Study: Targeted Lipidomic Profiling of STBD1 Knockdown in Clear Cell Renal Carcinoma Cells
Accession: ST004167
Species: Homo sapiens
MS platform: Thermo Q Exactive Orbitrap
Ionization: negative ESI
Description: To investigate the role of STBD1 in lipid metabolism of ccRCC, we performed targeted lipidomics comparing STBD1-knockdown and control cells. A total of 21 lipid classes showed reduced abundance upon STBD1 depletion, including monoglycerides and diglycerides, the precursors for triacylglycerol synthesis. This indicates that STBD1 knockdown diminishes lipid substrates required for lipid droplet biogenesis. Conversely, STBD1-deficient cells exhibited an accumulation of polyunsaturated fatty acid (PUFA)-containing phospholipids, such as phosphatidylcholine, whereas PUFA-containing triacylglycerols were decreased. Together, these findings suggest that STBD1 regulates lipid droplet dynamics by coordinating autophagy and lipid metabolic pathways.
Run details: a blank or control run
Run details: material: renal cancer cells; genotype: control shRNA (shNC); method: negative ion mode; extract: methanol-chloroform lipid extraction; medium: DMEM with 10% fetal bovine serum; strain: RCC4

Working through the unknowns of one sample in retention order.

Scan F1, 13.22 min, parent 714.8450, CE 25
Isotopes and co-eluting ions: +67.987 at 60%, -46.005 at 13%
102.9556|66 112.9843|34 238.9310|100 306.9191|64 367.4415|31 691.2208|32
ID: Reads as salt cluster ion (C10H10O20ClNa10-). A better scan would help confirm this. (p = 0.76)

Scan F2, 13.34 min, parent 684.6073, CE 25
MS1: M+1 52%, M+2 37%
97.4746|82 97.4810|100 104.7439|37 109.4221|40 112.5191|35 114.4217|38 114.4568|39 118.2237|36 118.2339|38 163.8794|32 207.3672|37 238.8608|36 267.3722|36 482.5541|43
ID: Ion formula probably C42H83ClNO3-. Another ion of the same compound would help confirm this. Much of the strong signal is not assigned to this ion.

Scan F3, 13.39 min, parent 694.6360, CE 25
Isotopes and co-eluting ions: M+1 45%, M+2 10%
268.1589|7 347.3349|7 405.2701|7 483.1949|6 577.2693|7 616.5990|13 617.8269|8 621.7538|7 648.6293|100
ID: Ion formula probably C43H84NO5-. Class: Sphingolipids. A better scan would help confirm this. (p = 0.82).
Annotated peaks: 648.6293 = C42H82NO3- loss of CH2O2

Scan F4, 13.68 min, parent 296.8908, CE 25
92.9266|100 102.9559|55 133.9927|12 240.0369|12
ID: Reads as inorganic or metal-containing ion. (p = 0.65) The spectrum may be mixed.

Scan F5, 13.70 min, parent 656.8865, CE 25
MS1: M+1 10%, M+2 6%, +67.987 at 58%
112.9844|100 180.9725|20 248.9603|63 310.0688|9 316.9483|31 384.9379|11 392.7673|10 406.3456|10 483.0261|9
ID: Reads as inorganic or metal-containing ion. (p = 0.80)

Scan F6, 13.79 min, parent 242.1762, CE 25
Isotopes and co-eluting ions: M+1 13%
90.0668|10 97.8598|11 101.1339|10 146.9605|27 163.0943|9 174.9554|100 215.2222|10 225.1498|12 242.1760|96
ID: Ion formula probably C13H24NO3-. The call may need more than this one scan. Much of the strong signal is not assigned to this ion.

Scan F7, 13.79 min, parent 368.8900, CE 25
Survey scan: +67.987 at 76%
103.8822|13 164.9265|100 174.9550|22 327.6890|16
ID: Reads as inorganic or metal-containing ion. (p = 0.65)

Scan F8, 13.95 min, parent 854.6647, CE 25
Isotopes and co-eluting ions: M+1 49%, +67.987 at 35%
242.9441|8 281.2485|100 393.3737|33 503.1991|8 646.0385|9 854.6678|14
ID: Ion formula probably C49H93NO8P-. Class: Glycerophospholipids. (p = 0.85).
Annotated peaks: 854.6678 = C49H93NO8P- precursor; 393.3737 = C26H49O2-; 281.2485 = C18H33O2-

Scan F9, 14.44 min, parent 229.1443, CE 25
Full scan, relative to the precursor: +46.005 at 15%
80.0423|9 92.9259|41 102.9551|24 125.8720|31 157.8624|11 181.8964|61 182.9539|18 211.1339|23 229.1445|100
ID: Ion formula probably C12H21O4-. Much of the strong signal is not assigned to this ion.

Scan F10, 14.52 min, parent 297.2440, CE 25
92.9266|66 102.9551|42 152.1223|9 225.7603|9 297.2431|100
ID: Ion formula probably C18H33O3-. The spectrum may be mixed.

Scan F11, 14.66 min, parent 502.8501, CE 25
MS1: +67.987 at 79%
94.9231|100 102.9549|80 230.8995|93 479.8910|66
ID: Reads as inorganic or metal-containing ion. (p = 0.65)

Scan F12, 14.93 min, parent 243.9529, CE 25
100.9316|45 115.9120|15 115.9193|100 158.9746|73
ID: Reads as inorganic or metal-containing ion. (p = 0.80)

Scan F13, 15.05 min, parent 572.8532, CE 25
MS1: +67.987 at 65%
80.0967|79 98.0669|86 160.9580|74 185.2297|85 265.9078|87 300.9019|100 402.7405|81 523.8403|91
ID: Reads as inorganic or metal-containing ion. (p = 0.65)

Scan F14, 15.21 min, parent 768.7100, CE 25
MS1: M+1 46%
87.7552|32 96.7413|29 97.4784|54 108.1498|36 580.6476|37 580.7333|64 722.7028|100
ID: Ion formula probably C47H94NO6-. Much of the strong signal is not assigned to this ion.

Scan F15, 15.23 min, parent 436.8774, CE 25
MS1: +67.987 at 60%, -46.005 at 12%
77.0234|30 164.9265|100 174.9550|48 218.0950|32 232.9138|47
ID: Reads as inorganic or metal-containing ion. (p = 0.65)
